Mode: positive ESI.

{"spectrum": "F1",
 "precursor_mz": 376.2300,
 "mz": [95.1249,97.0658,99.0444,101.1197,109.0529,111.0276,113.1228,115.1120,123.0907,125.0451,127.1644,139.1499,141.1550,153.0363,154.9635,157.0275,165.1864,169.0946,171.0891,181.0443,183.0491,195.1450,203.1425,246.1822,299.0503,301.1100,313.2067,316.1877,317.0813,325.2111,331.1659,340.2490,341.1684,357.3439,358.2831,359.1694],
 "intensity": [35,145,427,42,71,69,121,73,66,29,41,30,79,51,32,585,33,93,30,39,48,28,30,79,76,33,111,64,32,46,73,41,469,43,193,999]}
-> Fragments with one fitting formula: 115.1120 C7H15O+, 99.0444 C5H7O2+. No formula scored well. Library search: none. Elutes at 1.9 min.

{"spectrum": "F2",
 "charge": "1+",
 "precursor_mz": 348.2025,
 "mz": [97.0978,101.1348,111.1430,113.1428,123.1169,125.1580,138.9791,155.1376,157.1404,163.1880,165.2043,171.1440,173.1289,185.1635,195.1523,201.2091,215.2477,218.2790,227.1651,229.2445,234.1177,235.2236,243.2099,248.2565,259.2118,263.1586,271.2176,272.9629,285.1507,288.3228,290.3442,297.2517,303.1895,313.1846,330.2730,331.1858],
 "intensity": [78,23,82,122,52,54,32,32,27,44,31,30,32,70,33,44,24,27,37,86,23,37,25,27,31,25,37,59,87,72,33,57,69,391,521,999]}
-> Best ion formula, uncertain: C16H30NO7+. This scan alone may not settle the call. Some main peaks are unassigned, so the spectrum may be mixed. Elutes at 2.0 min.

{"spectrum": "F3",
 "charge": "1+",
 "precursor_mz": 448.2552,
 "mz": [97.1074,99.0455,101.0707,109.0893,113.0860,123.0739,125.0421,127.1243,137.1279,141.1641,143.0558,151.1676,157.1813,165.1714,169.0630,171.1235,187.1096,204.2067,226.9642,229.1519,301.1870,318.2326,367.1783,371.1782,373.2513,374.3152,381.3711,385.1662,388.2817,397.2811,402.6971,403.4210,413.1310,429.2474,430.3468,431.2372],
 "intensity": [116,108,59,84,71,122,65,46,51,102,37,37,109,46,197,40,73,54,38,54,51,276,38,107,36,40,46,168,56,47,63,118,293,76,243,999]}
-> Fragments with one fitting formula: 141.1641 C10H21+, 101.0707 C4H9N2O+. No formula scored well. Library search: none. Elutes at 2.2 min.

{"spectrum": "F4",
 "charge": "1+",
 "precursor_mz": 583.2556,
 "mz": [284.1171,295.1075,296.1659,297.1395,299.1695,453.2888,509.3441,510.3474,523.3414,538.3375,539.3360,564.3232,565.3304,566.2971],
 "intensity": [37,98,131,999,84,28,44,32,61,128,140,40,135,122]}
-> Best ion formula, uncertain: C33H35N4O6+. This scan alone may not settle the call. Estimated probability 0.83. Elutes at 2.3 min.
Annotated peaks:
m/z 295.1075 C17H15N2O3+
m/z 296.1659 C19H22NO2+
m/z 297.1395 C21H17N2+

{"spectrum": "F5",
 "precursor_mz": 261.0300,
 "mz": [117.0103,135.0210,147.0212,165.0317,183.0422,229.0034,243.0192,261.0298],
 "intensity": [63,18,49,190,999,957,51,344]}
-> Reads as metal adduct ion. Estimated probability 0.72. Elutes at 2.3 min.

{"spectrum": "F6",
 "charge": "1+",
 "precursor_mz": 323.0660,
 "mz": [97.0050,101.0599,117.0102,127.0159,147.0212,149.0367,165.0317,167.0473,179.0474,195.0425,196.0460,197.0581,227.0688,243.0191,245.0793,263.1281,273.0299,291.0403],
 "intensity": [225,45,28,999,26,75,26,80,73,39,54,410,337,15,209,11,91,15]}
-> Best ion formula, uncertain: C8H21O9P2+. Estimated probability 0.63. Elutes at 2.4 min.
Annotated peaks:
m/z 97.0050 CH6O3P+
m/z 101.0599 C5H9O2+
m/z 127.0159 C2H8O4P+
m/z 149.0367 C5H10O3P+
m/z 167.0473 C5H12O4P+
m/z 179.0474 C6H12O4P+
m/z 197.0581 C6H14O5P+
m/z 227.0688 C7H16O6P+ (CH5O3P lost)
m/z 273.0299 C7H15O7P2+ (CH6O2 lost)

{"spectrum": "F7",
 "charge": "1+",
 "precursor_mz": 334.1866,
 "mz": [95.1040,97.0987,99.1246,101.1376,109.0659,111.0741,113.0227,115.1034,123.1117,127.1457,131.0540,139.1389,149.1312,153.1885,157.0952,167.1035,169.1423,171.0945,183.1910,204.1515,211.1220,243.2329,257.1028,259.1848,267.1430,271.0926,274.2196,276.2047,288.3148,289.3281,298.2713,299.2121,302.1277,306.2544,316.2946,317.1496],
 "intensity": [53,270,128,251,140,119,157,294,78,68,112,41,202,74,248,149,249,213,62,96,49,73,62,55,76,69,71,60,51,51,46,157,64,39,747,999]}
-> Ion formula C15H28NO7+; adduct and structure open. This scan alone may not settle the call. Some main peaks are unassigned, so the spectrum may be mixed. Elutes at 2.4 min.

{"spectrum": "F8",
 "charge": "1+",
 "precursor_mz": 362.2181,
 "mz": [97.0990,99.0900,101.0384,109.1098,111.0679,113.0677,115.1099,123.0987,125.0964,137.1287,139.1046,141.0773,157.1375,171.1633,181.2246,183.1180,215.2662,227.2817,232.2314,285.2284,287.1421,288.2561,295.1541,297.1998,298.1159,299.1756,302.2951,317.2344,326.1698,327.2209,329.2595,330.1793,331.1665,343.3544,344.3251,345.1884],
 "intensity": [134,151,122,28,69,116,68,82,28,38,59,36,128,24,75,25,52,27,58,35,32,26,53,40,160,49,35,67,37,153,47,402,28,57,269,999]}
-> Ion formula C17H32NO7+; adduct and structure open. This scan alone may not settle the call. Elutes at 2.5 min.

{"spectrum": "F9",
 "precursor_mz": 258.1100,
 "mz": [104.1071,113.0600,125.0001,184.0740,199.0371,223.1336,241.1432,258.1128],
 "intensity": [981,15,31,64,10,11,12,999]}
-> Formula candidates: C8H21NO6P+ 0.53. Assuming C8H21NO6P+: assigned ions: 184.0740 C5H15NO4P+, 104.1071 C5H14NO+. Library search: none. Elutes at 2.5 min.

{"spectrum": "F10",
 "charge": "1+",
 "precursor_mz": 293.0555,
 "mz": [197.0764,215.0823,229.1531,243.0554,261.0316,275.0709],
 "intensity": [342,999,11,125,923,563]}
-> Reads as inorganic or metal-containing ion. This scan alone may not settle the call. Estimated probability 0.78. Elutes at 2.5 min.

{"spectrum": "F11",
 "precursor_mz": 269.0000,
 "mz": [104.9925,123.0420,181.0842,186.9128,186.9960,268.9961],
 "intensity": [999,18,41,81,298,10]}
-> Best ion formula, uncertain: C10H7Cl2N4O+. This scan alone may not settle the call. Some main peaks are unassigned, so the spectrum may be mixed. Elutes at 2.6 min.

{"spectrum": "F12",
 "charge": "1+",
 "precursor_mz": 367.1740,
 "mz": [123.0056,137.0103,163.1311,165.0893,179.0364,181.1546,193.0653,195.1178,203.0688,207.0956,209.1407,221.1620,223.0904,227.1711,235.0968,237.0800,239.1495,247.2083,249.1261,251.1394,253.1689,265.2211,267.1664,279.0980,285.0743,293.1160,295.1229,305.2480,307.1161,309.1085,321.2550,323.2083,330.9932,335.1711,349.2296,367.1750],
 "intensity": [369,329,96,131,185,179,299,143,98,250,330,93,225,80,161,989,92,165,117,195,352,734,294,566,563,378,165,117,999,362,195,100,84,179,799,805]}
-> Best ion formula, uncertain: C17H28NaO7+. This scan alone may not settle the call. Some main peaks are unassigned, so the spectrum may be mixed. Elutes at 2.7 min.

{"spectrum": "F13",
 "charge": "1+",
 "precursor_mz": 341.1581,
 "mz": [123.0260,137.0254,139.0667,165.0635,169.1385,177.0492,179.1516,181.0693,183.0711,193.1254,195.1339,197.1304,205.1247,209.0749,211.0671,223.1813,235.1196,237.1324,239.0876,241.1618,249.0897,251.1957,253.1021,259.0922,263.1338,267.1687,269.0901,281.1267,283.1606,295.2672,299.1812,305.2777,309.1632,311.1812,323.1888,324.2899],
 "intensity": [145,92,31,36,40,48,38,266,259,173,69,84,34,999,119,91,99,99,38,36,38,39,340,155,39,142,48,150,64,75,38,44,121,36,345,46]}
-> Best ion formula, uncertain: C15H26NaO7+. This scan alone may not settle the call. Some main peaks are unassigned, so the spectrum may be mixed. Elutes at 2.8 min.

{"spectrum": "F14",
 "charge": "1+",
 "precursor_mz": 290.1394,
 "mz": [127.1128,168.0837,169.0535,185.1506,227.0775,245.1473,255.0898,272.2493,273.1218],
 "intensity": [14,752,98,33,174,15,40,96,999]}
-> Ion formula C16H20NO4+; adduct and structure open. This scan alone may not settle the call. Some main peaks are unassigned, so the spectrum may be mixed. Elutes at 2.8 min.

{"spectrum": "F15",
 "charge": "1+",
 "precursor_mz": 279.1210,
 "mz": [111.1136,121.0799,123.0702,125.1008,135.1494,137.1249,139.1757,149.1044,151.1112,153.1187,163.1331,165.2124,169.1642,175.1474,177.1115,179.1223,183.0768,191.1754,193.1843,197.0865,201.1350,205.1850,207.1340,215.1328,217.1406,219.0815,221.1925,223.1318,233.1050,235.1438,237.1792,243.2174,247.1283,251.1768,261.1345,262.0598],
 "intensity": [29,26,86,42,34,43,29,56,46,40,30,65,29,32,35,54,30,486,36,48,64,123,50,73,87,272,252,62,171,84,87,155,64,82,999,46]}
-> Best ion formula, uncertain: C13H20NaO5+. This scan alone may not settle the call. Some main peaks are unassigned, so the spectrum may be mixed. Elutes at 2.8 min.

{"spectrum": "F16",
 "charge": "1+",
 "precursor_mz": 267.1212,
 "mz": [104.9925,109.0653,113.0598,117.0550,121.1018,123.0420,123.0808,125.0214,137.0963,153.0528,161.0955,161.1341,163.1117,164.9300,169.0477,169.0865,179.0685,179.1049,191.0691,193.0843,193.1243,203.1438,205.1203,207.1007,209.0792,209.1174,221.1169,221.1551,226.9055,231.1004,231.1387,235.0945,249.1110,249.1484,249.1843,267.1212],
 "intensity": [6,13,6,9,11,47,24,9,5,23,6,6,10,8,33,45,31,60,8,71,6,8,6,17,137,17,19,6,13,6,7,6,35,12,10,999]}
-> Ion C12H20NaO5+, likely [M+Na]+ of C12H20O5; structure open. Estimated probability 0.82. Elutes at 2.8 min.
Annotated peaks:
m/z 109.0653 C7H9O+
m/z 113.0598 C6H9O2+
m/z 117.0550 C5H9O3+
m/z 121.1018 C9H13+
m/z 123.0420 C5H8NaO2+
m/z 123.0808 C8H11O+
m/z 125.0214 C4H6NaO3+
m/z 137.0963 C9H13O+
m/z 153.0528 C6H10NaO3+
m/z 161.0955 C11H13O+
m/z 163.1117 C11H15O+
m/z 169.0477 C6H10NaO4+ (C6H10O lost)
m/z 169.0865 C9H13O3+ (C3H7NaO2 lost)
m/z 179.0685 C8H12NaO3+ (C4H8O2 lost)
m/z 179.1049 C9H16NaO2+ (C3H4O3 lost)
m/z 191.0691 C9H12NaO3+ (C3H8O2 lost)
m/z 193.0843 C9H14NaO3+ (C3H6O2 lost)
m/z 205.1203 C11H18NaO2+ (CH2O3 lost)
m/z 209.0792 C9H14NaO4+ (C3H6O lost)
m/z 209.1174 C12H17O3+ (H3NaO2 lost)
m/z 235.0945 C11H16NaO4+ (CH4O lost)
m/z 249.1110 C12H18NaO4+ (H2O lost)
m/z 267.1212 precursor

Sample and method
Instrument: LTQ Velos ETD
Run type: pooled QC
Method: LC-MS/MS lipidomics positive mode
Project: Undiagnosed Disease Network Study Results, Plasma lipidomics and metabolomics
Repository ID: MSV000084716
